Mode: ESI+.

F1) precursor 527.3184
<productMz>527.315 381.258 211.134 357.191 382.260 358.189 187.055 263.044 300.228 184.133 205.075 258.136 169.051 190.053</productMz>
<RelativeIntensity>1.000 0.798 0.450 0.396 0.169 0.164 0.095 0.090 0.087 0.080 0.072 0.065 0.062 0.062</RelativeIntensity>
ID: [M+Na]+ of C26H48O9; probably Rha-C10-C10, CCCCCCCC(CC(=O)O)OC(=O)CC(CCCCCCC)OC1OC(C)C(O)C(O)C1O or a near isomer. Estimated probability 0.80. Eluted at 4.7 min.
Peak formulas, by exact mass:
- 169.051 C8H9O4+
- 211.134 C12H19O3+
- 381.258 C20H38NaO5+ (loss of C6H10O4)
- 527.315 precursor
Chance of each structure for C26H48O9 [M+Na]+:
- 80% Rha-C10-C10, CCCCCCCC(CC(=O)O)OC(=O)CC(CCCCCCC)OC1OC(C)C(O)C(O)C1O
- 20% something else

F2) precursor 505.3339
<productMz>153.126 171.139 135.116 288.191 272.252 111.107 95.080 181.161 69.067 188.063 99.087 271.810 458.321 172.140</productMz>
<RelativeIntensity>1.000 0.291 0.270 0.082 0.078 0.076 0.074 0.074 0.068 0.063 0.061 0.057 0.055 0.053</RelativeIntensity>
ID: [M+H]+ of C26H48O9; a weak lead is Rha-C10-C10, CCCCCCCC(CC(=O)O)OC(=O)CC(CCCCCCC)OC1OC(C)C(O)C(O)C1O or something close to it. A better scan would help confirm this. Estimated probability 0.64. Eluted at 4.8 min.
Peak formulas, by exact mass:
- 135.116 C10H15+
- 153.126 C10H17O+
- 171.139 C10H19O2+
Chance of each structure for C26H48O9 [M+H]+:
- 38% Rha-C10-C10, CCCCCCCC(CC(=O)O)OC(=O)CC(CCCCCCC)OC1OC(C)C(O)C(O)C1O
- 62% something else

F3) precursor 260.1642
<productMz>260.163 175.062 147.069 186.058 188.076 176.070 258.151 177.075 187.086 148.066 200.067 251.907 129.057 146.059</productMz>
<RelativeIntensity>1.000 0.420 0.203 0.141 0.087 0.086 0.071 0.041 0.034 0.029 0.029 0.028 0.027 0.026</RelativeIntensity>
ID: Ion C16H22NO2+, likely [M+H]+ of C16H21NO2; structure open. Estimated probability 0.77. Eluted at 4.8 min.
Peak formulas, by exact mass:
- 146.059 C9H8NO+ (loss of C7H14O)
- 176.070 C10H10NO2+ (loss of C6H12)
- 260.163 precursor
Chance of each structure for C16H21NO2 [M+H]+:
- 38% 2-heptyl-3-hydroxy-4(1H)-Quinolone, CCCCCCCc1nc2ccccc2c(O)c1O
- 62% something else

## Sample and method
Organism: Pseudomonas aeruginosa
Acquired on: microTOF LC
Extract: ethyl acetate/methanol
Genotype: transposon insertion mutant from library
Strain: PA14
Title: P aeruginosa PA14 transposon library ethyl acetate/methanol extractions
